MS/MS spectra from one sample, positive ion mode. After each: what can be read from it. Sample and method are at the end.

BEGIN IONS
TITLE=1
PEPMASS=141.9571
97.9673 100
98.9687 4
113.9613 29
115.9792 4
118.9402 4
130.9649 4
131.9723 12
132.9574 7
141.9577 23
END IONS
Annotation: Reads as inorganic or metal-containing ion. Confidence 0.80. Eluted at 13.6 min.

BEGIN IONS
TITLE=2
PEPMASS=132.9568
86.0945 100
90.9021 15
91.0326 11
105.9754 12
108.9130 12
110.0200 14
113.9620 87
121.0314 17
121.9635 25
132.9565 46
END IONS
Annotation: Likely iron adduct ion: FeC2H5O3+. This scan alone may not settle the call. Confidence 0.95. Eluted at 13.7 min.

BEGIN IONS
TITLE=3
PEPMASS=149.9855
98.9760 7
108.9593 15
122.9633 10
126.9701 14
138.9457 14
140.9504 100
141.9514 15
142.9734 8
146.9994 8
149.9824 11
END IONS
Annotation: Reads as inorganic or metal-containing ion. Confidence 0.65. Eluted at 13.7 min.

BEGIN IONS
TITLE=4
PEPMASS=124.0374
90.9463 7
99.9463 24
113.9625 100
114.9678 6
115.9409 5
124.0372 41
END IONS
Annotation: Reads as inorganic or metal-containing ion. Confidence 0.80. Eluted at 13.7 min.

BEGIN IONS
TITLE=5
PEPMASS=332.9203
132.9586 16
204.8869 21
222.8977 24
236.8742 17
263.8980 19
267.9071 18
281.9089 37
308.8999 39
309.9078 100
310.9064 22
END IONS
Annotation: Reads as inorganic or metal-containing ion. Confidence 0.65. Eluted at 13.8 min.

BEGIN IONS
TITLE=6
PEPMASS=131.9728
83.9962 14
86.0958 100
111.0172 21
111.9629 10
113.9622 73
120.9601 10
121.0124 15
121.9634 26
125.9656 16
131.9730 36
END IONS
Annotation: Likely iron adduct ion: FeC2H6NO2+. This scan alone may not settle the call. Confidence 0.93. Eluted at 13.8 min.

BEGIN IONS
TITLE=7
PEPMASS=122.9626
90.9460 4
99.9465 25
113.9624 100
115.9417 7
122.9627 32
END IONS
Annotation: Reads as inorganic or metal-containing ion. Confidence 0.80. Eluted at 13.8 min.

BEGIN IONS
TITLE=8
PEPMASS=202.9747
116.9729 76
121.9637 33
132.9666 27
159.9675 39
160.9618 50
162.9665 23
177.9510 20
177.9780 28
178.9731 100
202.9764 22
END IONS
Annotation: Reads as inorganic or metal-containing ion. Confidence 0.65. Eluted at 13.8 min.

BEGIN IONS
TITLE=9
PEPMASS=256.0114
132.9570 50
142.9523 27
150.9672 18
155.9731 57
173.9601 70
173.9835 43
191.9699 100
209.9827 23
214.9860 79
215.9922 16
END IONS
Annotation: Reads as inorganic or metal-containing ion. Confidence 0.80. Eluted at 13.9 min.

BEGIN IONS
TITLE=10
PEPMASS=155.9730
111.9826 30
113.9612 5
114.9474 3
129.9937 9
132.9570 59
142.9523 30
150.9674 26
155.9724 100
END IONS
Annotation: Reads as inorganic or metal-containing ion. Confidence 0.80. Eluted at 13.9 min.

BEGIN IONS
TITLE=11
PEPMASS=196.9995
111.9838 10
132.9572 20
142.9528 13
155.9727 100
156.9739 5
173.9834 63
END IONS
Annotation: Reads as inorganic or metal-containing ion. Confidence 0.80. Eluted at 13.9 min.

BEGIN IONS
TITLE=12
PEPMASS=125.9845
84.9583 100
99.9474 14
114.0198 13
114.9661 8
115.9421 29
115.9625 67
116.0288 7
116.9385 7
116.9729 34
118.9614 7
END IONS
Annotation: Reads as inorganic or metal-containing ion. Confidence 0.80. Eluted at 13.9 min.

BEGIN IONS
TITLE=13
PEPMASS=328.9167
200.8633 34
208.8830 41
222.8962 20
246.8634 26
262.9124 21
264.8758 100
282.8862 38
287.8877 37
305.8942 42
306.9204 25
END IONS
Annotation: Reads as inorganic or metal-containing ion. Confidence 0.65. Eluted at 13.9 min.

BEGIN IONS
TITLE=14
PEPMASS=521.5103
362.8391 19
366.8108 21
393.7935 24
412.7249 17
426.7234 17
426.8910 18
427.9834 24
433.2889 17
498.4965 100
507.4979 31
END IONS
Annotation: Reads as inorganic or metal-containing ion. Confidence 0.65. Eluted at 14.0 min.

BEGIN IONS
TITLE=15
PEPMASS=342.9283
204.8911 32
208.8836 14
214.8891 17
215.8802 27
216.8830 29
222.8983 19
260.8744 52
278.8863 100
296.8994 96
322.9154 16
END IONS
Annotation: Reads as inorganic or metal-containing ion. Confidence 0.65. Eluted at 14.0 min.

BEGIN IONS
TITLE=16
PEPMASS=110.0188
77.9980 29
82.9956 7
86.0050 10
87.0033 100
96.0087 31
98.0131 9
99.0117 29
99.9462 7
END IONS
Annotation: Likely magnesium adduct ion: MgC2H7O2Na+. Confidence 0.81. Eluted at 14.0 min.

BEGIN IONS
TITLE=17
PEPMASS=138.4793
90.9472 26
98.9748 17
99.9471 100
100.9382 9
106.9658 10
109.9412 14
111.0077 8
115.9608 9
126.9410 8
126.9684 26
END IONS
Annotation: Reads as inorganic or metal-containing ion. This scan alone may not settle the call. Confidence 0.78. Eluted at 14.1 min.

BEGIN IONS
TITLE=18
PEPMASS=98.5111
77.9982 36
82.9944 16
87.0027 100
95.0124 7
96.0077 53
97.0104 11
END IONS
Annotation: No confident formula. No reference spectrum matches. Eluted at 14.1 min.

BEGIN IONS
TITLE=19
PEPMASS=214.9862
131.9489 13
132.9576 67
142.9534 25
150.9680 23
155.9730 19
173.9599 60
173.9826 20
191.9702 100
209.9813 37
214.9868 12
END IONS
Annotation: Reads as inorganic or metal-containing ion. Confidence 0.80. Eluted at 14.1 min.

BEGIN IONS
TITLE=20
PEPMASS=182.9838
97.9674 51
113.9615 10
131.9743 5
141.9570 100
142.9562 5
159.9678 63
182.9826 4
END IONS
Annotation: Reads as inorganic or metal-containing ion. Confidence 0.80. Eluted at 14.1 min.

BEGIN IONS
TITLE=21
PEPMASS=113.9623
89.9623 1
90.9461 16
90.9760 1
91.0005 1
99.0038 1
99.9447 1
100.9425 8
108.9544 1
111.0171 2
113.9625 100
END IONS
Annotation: Reads as inorganic or metal-containing ion. Confidence 0.80. Eluted at 14.1 min.

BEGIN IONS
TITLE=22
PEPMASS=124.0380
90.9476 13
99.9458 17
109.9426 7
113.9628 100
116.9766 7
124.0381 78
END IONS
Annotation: Reads as inorganic or metal-containing ion. Confidence 0.80. Eluted at 14.2 min.

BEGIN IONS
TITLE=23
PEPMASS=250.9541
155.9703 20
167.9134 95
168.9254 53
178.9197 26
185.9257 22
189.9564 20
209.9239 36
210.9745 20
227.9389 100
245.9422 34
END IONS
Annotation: Reads as inorganic or metal-containing ion. Confidence 0.65. Eluted at 14.2 min.

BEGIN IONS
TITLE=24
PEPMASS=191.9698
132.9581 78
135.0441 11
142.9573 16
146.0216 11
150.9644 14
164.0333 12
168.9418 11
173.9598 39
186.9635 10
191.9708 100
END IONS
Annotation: Reads as inorganic or metal-containing ion. Confidence 0.65. Eluted at 14.2 min.

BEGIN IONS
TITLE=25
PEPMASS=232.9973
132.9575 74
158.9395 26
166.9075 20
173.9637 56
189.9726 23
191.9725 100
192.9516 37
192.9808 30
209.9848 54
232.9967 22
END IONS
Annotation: Reads as inorganic or metal-containing ion. Confidence 0.65. Eluted at 14.3 min.

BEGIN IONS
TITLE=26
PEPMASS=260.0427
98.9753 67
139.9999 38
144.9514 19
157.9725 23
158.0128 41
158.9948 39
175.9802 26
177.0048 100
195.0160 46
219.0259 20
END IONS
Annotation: Likely calcium adduct ion: CaC8H14NO6+. This scan alone may not settle the call. Confidence 0.91. Eluted at 14.4 min.

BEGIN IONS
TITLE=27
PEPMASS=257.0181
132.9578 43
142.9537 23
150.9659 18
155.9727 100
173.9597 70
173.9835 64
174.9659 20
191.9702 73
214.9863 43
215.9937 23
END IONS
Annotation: Reads as inorganic or metal-containing ion. Confidence 0.80. Eluted at 14.5 min.

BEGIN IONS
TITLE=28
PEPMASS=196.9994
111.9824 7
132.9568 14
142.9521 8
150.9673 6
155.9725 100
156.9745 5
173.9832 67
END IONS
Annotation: Reads as inorganic or metal-containing ion. Confidence 0.80. Eluted at 14.5 min.

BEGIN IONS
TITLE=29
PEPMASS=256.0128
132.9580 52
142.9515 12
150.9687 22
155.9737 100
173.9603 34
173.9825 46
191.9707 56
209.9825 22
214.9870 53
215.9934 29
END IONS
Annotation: Reads as inorganic or metal-containing ion. Confidence 0.80. Eluted at 14.6 min.

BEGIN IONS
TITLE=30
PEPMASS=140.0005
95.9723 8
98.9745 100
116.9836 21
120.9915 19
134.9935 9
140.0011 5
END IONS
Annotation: Reads as inorganic or metal-containing ion. Confidence 0.80. Eluted at 14.6 min.

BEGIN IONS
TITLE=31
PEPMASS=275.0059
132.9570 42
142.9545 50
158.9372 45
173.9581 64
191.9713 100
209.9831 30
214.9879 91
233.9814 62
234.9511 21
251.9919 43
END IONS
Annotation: No confident formula. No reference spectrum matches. Eluted at 14.7 min.

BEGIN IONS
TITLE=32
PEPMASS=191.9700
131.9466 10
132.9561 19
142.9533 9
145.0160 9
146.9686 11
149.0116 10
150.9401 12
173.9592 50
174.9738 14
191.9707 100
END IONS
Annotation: Reads as inorganic or metal-containing ion. Confidence 0.65. Eluted at 14.7 min.

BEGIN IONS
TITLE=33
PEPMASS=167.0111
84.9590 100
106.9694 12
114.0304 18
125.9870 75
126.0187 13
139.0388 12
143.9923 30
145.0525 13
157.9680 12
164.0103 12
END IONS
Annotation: No confident formula. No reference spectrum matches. Eluted at 14.9 min.

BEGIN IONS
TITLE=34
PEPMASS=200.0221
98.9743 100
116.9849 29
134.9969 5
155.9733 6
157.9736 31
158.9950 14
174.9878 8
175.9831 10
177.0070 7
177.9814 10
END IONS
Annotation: Reads as inorganic or metal-containing ion. Confidence 0.80. Eluted at 14.9 min.

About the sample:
Organism: Mus musculus
MS platform: Bruker impact HD (Q-TOF)
Time: embryonic day 15.5
Title: Maternal and fetal metabolites during MIA (mosue) E15.5
Tags: pregnancy, microbiome, fetomaternal, E15.5
